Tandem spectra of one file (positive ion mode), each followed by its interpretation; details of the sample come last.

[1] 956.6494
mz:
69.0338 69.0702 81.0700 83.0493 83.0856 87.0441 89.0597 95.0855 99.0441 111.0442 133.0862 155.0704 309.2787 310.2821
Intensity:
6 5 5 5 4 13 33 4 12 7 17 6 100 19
Ion formula probably C48H94NO17+. Confidence 0.66. Observed at 403 s.
Peaks: 309.2787 C20H37O2+ | 155.0704 C8H11O3+ | 133.0862 C6H13O3+ | 111.0442 C6H7O2+ | 99.0441 C5H7O2+ | 95.0855 C7H11+ | 89.0597 C4H9O2+ | 87.0441 C4H7O2+ | 83.0856 C6H11+ | 83.0493 C5H7O+ | 81.0700 C6H9+ | 69.0702 C5H9+ | 69.0338 C4H5O+

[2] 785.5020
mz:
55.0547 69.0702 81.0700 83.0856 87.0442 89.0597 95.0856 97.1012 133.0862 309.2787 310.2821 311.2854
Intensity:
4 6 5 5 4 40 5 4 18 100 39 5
Ion C40H74NaO13+, likely [M+Na]+ of C40H74O13; structure open. This ion alone may not settle the call. Confidence 0.76. Observed at 411 s.
Peaks: 309.2787 C20H37O2+ | 133.0862 C6H13O3+ | 97.1012 C7H13+ | 95.0856 C7H11+ | 89.0597 C4H9O2+ | 87.0442 C4H7O2+ | 83.0856 C6H11+ | 81.0700 C6H9+ | 69.0702 C5H9+ | 55.0547 C4H7+

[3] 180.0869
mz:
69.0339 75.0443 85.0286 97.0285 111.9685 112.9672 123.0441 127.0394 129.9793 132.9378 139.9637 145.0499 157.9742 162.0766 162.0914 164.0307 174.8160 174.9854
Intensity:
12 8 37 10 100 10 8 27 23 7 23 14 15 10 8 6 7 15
Ion formula probably C6H14NO5+. Much of the strong signal is not assigned to this ion. Observed at 596 s.

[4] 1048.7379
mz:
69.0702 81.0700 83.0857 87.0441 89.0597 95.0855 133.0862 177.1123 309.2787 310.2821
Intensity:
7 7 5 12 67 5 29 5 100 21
Ion formula probably C52H106NO19+. Confidence 0.69. Observed at 404 s.
Peaks: 309.2787 C20H37O2+ | 177.1123 C8H17O4+ | 133.0862 C6H13O3+ | 95.0855 C7H11+ | 89.0597 C4H9O2+ | 87.0441 C4H7O2+ | 83.0857 C6H11+ | 81.0700 C6H9+ | 69.0702 C5H9+
Structure candidates for C52H102O19 [M+NH4]+, most likely first: CCCCCCCCC=CCCCCCCCC(=O)OCCOCCOCCOCCOCCOCCOCCOCCOCCOCCOCCOCCOCCOCCOCCOCCOCCO (in silico), p=19% | other, p=81%

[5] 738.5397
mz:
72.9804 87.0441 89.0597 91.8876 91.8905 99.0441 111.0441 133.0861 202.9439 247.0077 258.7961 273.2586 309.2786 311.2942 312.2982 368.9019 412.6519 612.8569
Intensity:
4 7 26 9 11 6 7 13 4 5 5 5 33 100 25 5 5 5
Low-mass fragments fit 133.0861 C6H13O3+, 111.0441 C6H7O2+, 99.0441 C5H7O2+, 89.0597 C4H9O2+, 87.0441 C4H7O2+. Possible markers: 89.0597 (polyethylene glycol unit). Observed at 437 s.

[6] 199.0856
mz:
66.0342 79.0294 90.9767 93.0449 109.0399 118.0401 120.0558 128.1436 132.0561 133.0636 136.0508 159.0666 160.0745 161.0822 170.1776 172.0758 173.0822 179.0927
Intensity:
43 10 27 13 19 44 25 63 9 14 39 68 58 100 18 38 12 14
Precursor loses HCN to 172.0758. Low-mass fragments fit 159.0666 C8H7N4+, 132.0561 C7H6N3+, 109.0399 C5H5N2O+, 93.0449 C5H5N2+, 79.0294 C4H3N2+, 66.0342 C4H4N+. Observed at 444 s.

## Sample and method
MS platform: Q Exactive
Run type: blank
Study: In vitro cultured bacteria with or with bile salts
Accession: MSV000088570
